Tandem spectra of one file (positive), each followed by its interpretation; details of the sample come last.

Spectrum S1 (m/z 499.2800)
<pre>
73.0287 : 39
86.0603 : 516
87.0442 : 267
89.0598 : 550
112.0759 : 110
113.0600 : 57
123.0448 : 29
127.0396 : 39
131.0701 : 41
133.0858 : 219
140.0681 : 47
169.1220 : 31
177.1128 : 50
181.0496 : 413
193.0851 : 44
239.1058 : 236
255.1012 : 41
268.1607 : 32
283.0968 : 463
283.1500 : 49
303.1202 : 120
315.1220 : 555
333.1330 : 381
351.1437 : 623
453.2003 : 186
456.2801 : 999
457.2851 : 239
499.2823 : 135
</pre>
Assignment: Tentative composition C28H39N2O6+. This ion alone may not settle the call. Retention time: 114 s.
Peak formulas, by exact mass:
- 499.2823: C28H39N2O6+ precursor
- 333.1330: C18H21O6+
- 315.1220: C18H19O5+
- 283.0968: C17H15O4+
- 255.1012: C16H15O3+
- 239.1058: C16H15O2+
- 193.0851: C11H13O3+
- 181.0496: C9H9O4+
- 131.0701: C6H11O3+
- 113.0600: C6H9O2+
- 112.0759: C6H10NO+
- 87.0442: C4H7O2+
- 86.0603: C4H8NO+

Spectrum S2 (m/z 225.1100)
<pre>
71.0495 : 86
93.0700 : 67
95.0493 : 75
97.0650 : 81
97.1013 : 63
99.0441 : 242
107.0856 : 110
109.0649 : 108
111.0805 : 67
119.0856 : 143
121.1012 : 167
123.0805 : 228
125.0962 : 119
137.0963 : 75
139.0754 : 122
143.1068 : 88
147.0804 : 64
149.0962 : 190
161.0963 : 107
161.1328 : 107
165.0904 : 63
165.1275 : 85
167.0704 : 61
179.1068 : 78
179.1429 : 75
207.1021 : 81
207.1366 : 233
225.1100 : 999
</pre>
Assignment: Tentative composition C10H18NaO4+. The call may need more than this one scan. Retention time: 117 s.
Peak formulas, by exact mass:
- 225.1100: C10H18NaO4+ precursor
- 165.0904: C10H13O2+ (H5NaO2 lost)
- 149.0962: C10H13O+ (H5NaO3 lost)
- 147.0804: C10H11O+ (H7NaO3 lost)
- 143.1068: C8H15O2+ (C2H3NaO2 lost)
- 139.0754: C8H11O2+ (C2H7NaO2 lost)
- 137.0963: C9H13O+ (CH5NaO3 lost)
- 125.0962: C8H13O+
- 123.0805: C8H11O+
- 121.1012: C9H13+
- 119.0856: C9H11+
- 111.0805: C7H11O+
- 109.0649: C7H9O+
- 107.0856: C8H11+
- 99.0441: C5H7O2+
- 97.1013: C7H13+
- 97.0650: C6H9O+
- 95.0493: C6H7O+
- 93.0700: C7H9+
- 71.0495: C4H7O+

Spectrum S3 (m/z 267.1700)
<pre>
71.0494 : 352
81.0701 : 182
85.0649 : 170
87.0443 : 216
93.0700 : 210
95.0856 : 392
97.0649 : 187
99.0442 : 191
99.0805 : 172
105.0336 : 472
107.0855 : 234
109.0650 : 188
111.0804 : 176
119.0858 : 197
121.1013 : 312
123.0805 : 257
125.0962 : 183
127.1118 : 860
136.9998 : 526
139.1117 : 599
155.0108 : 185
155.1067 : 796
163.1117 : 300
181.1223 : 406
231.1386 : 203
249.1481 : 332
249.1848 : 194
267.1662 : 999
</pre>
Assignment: By mass alone: 121.1013 C9H13+, 119.0858 C9H11+, 107.0855 C8H11+, 95.0856 C7H11+, 93.0700 C7H9+, 87.0443 C4H7O2+, 81.0701 C6H9+, 71.0494 C4H7O+. Candidate ion formulas, none certain: C14H23N2O3+ (score 0.23, explains 81%). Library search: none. Retention time: 176 s.

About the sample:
Species: Homo sapiens
Mass spectrometer: Q Exactive
Study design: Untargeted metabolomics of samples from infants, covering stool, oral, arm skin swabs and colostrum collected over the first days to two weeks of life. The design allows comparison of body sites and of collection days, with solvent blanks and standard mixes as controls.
Run details: extract: ethanol-water (9:1); method: C18 reverse phase, positive ESI, Q Exactive; material: oral cavity swab; time: day 3
